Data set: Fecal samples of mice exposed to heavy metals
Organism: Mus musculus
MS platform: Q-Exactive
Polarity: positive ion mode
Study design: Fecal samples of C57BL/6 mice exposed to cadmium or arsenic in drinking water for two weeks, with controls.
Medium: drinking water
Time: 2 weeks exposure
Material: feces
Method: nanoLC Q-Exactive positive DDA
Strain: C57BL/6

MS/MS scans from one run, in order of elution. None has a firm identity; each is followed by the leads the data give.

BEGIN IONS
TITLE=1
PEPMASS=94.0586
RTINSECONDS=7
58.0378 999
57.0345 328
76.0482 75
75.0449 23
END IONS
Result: Neutral losses: 2 H2O to 58.0378.

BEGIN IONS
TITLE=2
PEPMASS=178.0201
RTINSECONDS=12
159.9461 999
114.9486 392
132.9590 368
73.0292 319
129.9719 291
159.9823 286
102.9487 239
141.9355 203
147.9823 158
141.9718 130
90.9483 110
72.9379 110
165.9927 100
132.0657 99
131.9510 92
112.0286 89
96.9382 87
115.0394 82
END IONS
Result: Reads as inorganic or metal-containing ion. Estimated probability 0.65.

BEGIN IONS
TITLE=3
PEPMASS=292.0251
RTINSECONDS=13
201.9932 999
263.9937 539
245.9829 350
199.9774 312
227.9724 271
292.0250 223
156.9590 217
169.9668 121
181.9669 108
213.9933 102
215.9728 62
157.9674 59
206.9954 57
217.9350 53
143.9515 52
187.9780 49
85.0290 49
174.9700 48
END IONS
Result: Reads as inorganic or metal-containing ion. Estimated probability 0.65.

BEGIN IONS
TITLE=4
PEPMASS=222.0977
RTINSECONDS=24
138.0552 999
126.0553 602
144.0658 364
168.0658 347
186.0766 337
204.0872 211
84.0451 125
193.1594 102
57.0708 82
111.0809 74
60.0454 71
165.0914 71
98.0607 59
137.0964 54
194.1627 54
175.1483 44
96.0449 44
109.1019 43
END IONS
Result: [M+H]+ of C8H15NO6; probably N-acetylglucosamine, CC(=O)NC1C(O)OC(CO)C(O)C1O or a near isomer. Class: Organooxygen compounds. Estimated probability 0.74.
Peak assignments: m/z 57.0708 C4H9+ | m/z 60.0454 C2H6NO+ | m/z 84.0451 C4H6NO+ | m/z 96.0449 C5H6NO+ | m/z 98.0607 C5H8NO+ | m/z 111.0809 C7H11O+ | m/z 126.0553 C6H8NO2+ | m/z 138.0552 C7H8NO2+ | m/z 144.0658 C6H10NO3+ | m/z 168.0658 C8H10NO3+ | m/z 186.0766 C8H12NO4+ | m/z 204.0872 C8H14NO5+

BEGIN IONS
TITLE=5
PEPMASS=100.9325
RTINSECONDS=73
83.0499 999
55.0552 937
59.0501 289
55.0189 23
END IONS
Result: No confident match or formula.

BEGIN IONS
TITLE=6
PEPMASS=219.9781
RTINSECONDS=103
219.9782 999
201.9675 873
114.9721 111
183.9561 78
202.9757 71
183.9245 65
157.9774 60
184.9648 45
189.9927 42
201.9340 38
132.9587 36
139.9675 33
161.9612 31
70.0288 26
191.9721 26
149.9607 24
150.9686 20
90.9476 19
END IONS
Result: Reads as inorganic or metal-containing ion. Estimated probability 0.80.

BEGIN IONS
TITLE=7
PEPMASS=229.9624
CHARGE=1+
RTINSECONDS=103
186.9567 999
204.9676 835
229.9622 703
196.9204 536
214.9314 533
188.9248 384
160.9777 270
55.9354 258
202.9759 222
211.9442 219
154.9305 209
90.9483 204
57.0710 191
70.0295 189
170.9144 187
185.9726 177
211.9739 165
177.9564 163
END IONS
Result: Reads as inorganic or metal-containing ion. Estimated probability 0.80.

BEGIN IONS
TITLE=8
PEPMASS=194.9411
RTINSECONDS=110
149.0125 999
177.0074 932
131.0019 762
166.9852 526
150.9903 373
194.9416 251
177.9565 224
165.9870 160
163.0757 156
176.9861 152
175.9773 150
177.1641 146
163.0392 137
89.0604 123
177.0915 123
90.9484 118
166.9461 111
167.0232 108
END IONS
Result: Neutral losses: CO to 166.9461.

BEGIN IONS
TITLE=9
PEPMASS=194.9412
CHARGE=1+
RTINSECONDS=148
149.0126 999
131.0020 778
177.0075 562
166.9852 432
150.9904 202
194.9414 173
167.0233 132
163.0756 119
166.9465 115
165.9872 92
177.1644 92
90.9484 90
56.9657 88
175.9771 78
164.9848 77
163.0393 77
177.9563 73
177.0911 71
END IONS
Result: Neutral losses: CO to 166.9465.

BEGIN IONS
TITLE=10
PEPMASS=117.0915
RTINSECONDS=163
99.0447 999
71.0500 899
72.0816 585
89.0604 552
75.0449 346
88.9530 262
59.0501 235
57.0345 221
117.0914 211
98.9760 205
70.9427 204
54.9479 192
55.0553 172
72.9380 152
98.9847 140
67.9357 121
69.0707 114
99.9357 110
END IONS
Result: C6H13O2+; most likely C6H12O2 as [M+H]+. No structure assigned.

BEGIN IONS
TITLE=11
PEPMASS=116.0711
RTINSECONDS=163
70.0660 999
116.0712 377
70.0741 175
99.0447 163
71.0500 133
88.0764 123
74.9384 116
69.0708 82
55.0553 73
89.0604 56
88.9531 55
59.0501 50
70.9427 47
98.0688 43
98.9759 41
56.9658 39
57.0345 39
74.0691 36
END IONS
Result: C5H10NO2+; most likely C5H9NO2 as [M+H]+. No structure assigned. Estimated probability 0.83.
Peak assignments: m/z 55.0553 C4H7+ | m/z 59.0501 C3H7O+ | m/z 70.0660 C4H8N+ | m/z 71.0500 C4H7O+ | m/z 88.0764 C4H10NO+ | m/z 89.0604 C4H9O2+ | m/z 99.0447 C5H7O2+ | m/z 116.0712 precursor

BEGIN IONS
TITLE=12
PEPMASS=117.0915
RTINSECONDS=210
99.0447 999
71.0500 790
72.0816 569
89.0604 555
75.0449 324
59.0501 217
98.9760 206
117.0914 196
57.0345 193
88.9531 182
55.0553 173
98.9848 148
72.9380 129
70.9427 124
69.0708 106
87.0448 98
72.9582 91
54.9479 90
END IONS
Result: C6H13O2+; most likely C6H12O2 as [M+H]+. No structure assigned. Estimated probability 0.81.
Peak assignments: m/z 55.0553 C4H7+ | m/z 57.0345 C3H5O+ | m/z 59.0501 C3H7O+ | m/z 69.0708 C5H9+ | m/z 71.0500 C4H7O+ | m/z 75.0449 C3H7O2+ | m/z 87.0448 C4H7O2+ | m/z 89.0604 C4H9O2+ | m/z 117.0914 precursor

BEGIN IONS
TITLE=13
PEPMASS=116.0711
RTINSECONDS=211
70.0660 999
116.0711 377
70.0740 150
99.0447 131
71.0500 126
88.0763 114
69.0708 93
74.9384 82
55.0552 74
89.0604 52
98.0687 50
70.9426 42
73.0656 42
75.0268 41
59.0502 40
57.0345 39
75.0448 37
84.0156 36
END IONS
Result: C5H10NO2+; most likely C5H9NO2 as [M+H]+. No structure assigned. Estimated probability 0.83.
Peak assignments: m/z 55.0552 C4H7+ | m/z 59.0502 C3H7O+ | m/z 70.0660 C4H8N+ | m/z 71.0500 C4H7O+ | m/z 73.0656 C4H9O+ | m/z 88.0763 C4H10NO+ | m/z 89.0604 C4H9O2+ | m/z 99.0447 C5H7O2+ | m/z 116.0711 precursor

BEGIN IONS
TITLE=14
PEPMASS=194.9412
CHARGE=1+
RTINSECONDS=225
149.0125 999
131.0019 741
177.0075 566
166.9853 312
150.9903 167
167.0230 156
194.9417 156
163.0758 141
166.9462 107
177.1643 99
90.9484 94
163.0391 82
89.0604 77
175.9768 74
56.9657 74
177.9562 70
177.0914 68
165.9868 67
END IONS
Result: Neutral losses: CO to 166.9462.

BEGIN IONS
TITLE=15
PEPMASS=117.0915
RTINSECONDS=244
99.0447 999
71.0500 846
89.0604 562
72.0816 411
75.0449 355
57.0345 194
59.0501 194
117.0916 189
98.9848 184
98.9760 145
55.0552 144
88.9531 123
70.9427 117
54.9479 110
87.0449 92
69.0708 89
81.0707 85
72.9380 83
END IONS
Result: C6H13O2+; most likely C6H12O2 as [M+H]+. No structure assigned. Estimated probability 0.81.
Peak assignments: m/z 55.0552 C4H7+ | m/z 57.0345 C3H5O+ | m/z 59.0501 C3H7O+ | m/z 69.0708 C5H9+ | m/z 71.0500 C4H7O+ | m/z 75.0449 C3H7O2+ | m/z 81.0707 C6H9+ | m/z 87.0449 C4H7O2+ | m/z 89.0604 C4H9O2+ | m/z 117.0916 precursor

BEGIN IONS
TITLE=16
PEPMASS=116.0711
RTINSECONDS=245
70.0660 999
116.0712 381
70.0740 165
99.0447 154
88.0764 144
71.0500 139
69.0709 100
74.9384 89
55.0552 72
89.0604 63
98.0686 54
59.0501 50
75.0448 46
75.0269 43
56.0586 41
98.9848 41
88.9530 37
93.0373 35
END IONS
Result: C5H10NO2+; most likely C5H9NO2 as [M+H]+. No structure assigned. Estimated probability 0.83.
Peak assignments: m/z 55.0552 C4H7+ | m/z 59.0501 C3H7O+ | m/z 70.0660 C4H8N+ | m/z 71.0500 C4H7O+ | m/z 75.0448 C3H7O2+ | m/z 88.0764 C4H10NO+ | m/z 89.0604 C4H9O2+ | m/z 99.0447 C5H7O2+ | m/z 116.0712 precursor

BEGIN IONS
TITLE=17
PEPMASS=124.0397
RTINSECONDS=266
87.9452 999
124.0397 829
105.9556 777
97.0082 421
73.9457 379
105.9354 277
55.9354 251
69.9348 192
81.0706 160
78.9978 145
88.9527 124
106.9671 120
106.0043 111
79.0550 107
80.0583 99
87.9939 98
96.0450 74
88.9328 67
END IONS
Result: Best ion formula, uncertain: C6H6NO2+. This spectrum alone may not be enough to confirm it. Much of the strong signal is not assigned to this ion.

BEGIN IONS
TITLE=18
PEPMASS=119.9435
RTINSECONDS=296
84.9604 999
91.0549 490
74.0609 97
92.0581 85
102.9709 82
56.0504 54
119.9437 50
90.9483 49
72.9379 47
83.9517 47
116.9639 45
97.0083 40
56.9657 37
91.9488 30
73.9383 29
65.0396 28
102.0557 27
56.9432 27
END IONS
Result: Unknown.

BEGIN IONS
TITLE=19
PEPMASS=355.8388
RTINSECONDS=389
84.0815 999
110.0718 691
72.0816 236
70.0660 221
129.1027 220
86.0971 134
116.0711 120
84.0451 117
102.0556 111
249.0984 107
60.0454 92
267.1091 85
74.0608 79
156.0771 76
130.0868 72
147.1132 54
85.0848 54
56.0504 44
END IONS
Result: Small ions: 147.1132 C6H15N2O2+, 130.0868 C6H12NO2+, 116.0711 C5H10NO2+, 110.0718 C5H8N3+, 102.0556 C4H8NO2+, 86.0971 C5H12N+, 84.0815 C5H10N+, 84.0451 C4H6NO+, 74.0608 C3H8NO+, 72.0816 C4H10N+, 70.0660 C4H8N+, 60.0454 C2H6NO+.

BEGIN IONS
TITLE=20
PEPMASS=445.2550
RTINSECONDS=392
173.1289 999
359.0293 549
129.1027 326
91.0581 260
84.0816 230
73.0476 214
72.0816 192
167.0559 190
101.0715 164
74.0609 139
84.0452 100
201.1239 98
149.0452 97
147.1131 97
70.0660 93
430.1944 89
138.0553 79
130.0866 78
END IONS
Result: Small ions: 147.1131 C6H15N2O2+, 101.0715 C4H9N2O+, 84.0816 C5H10N+, 84.0452 C4H6NO+, 74.0609 C3H8NO+, 72.0816 C4H10N+, 70.0660 C4H8N+.

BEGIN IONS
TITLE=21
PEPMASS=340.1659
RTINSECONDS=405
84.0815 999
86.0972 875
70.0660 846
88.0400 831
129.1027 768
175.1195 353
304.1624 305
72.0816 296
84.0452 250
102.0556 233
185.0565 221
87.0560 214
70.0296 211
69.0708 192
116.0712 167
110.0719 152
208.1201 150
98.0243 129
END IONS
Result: Tentative formulas, best first: C19H22N3O3+ 0.59. If right, neutral C19H21N3O3, [M+H]+. Under C19H22N3O3+: main product ions: 129.1027 C6H13N2O+, 116.0712 C5H10NO2+, 110.0719 C5H8N3+, 102.0556 C4H8NO2+, 98.0243 C4H4NO2+, 88.0400 C3H6NO2+, 87.0560 C3H7N2O+, 86.0972 C5H12N+, 84.0815 C5H10N+, 84.0452 C4H6NO+, 72.0816 C4H10N+, 70.0660 C4H8N+, 70.0296 C3H4NO+, 69.0708 C5H9+.

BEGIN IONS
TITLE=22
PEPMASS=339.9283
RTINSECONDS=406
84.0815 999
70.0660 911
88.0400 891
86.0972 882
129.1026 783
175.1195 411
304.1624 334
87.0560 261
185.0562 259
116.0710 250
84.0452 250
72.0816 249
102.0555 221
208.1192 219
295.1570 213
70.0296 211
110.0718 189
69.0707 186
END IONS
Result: Small ions: 116.0710 C5H10NO2+, 110.0718 C5H8N3+, 102.0555 C4H8NO2+, 88.0400 C3H6NO2+, 87.0560 C3H7N2O+, 86.0972 C5H12N+, 84.0815 C5H10N+, 84.0452 C4H6NO+, 72.0816 C4H10N+, 70.0660 C4H8N+, 70.0296 C3H4NO+, 69.0707 C5H9+.

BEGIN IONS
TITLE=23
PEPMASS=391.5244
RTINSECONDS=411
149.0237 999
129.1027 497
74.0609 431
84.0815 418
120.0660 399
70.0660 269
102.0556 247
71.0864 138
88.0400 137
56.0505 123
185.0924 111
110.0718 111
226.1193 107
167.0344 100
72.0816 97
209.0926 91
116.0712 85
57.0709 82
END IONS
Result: Small ions: 120.0660 C4H10NO3+, 116.0712 C5H10NO2+, 110.0718 C5H8N3+, 102.0556 C4H8NO2+, 88.0400 C3H6NO2+, 84.0815 C5H10N+, 74.0609 C3H8NO+, 72.0816 C4H10N+, 71.0864 C5H11+, 70.0660 C4H8N+, 57.0709 C4H9+, 56.0505 C3H6N+.

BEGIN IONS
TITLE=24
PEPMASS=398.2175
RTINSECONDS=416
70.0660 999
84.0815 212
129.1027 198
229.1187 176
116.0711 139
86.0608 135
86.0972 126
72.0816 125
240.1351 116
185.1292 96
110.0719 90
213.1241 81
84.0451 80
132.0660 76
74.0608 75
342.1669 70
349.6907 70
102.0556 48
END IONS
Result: Small ions: 132.0660 C5H10NO3+, 116.0711 C5H10NO2+, 110.0719 C5H8N3+, 86.0972 C5H12N+, 86.0608 C4H8NO+, 84.0815 C5H10N+, 84.0451 C4H6NO+, 74.0608 C3H8NO+, 72.0816 C4H10N+, 70.0660 C4H8N+.

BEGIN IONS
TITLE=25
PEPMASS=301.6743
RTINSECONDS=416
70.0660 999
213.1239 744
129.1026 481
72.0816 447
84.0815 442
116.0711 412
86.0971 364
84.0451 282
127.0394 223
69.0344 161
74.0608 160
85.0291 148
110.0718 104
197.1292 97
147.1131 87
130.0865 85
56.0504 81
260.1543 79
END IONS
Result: Small ions: 86.0971 C5H12N+, 85.0291 C4H5O2+, 84.0815 C5H10N+, 84.0451 C4H6NO+, 74.0608 C3H8NO+, 72.0816 C4H10N+, 70.0660 C4H8N+, 69.0344 C4H5O+, 56.0504 C3H6N+.
